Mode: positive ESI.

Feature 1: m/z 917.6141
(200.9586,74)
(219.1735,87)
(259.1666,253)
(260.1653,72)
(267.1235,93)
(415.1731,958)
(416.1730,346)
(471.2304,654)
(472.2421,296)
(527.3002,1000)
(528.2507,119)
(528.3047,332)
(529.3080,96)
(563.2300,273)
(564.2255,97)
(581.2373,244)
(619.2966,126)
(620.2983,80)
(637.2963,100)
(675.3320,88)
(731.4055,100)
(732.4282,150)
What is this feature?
[M+H]+ of C56H84O10; best candidate, uncertain: CC(C)(C)c1cc(CCC(=O)OCC(CO)(COC(=O)CCc2cc(C(C)(C)C)c(O)c(C(C)(C)C)c2)COC(=O)CCc2cc(C(C)(C)C)c(O)c(C(C)(C)C)c2)cc(C(C)(C)C)c1O. This scan alone may not settle the call. Estimated probability 0.68. It comes off at 516 s.
Assigned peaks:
m/z 219.1735 C15H23O+
m/z 259.1666 C17H23O2+
m/z 415.1731 C23H27O7+
m/z 416.1730 C30H24O2+•
m/z 471.2304 C34H31O2+
m/z 472.2421 C27H36O7+•
m/z 527.3002 C31H43O7+
m/z 528.2507 C33H36O6+•
m/z 581.2373 C32H37O10+
m/z 637.2963 C36H45O10+
Structure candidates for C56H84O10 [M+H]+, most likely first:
CC(C)(C)c1cc(CCC(=O)OCC(CO)(COC(=O)CCc2cc(C(C)(C)C)c(O)c(C(C)(C)C)c2)COC(=O)CCc2cc(C(C)(C)C)c(O)c(C(C)(C)C)c2)cc(C(C)(C)C)c1O, p=0.68
none of these, p=0.32

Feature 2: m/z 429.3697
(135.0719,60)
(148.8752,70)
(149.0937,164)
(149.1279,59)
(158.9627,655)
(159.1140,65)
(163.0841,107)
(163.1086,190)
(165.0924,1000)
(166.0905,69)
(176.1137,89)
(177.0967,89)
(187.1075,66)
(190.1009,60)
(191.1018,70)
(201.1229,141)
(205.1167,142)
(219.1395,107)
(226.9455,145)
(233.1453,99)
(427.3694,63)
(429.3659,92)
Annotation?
Ion formula C29H49O2+; adduct and structure open. This scan alone may not settle the call. Much of the strong signal is not assigned to this ion. It comes off at 530 s.

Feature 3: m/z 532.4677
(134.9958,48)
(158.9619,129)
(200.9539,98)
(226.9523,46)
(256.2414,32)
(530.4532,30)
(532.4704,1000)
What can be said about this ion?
Ion formula probably C34H62NO3+. This scan alone may not settle the call. It comes off at 536 s.

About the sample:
Source given for the study: animalia
MS platform: maXis
Preparation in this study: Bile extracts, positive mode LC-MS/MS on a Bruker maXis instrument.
Material: gallbladder
Method: positive mode LC-MS/MS, maXis
Data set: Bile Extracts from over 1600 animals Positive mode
